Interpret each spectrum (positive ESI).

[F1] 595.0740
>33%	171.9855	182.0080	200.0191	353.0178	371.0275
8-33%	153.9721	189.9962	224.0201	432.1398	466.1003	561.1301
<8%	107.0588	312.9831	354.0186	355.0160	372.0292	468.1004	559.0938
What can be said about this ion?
Candidate ion formulas, none certain: C19H24N4O14PS+, score 0.15. tR 0.6 min.

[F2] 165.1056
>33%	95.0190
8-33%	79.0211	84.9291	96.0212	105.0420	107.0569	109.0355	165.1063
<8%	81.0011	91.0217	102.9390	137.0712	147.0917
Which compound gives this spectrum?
Unknown. tR 0.4 min.

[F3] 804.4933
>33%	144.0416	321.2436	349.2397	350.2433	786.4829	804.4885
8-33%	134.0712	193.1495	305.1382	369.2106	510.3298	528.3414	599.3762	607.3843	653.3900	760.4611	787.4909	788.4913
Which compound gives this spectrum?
Mass differences fit H2O to 786.4829. Small ions: 134.0712 C7H8N3+. tR 2.3 min.

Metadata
Sample origin: Moorena bouillonii
Acquired on: impact HD
Sample: setting: Papua New Guinea; material: cyanobacterial biomass; latitude and longitude as deposited: 5.43 S, 150.10 E; shrimp association: shrimp; extract: dichloromethane-methanol (2:1)
Title: Moorena bouillonii extracts
MassIVE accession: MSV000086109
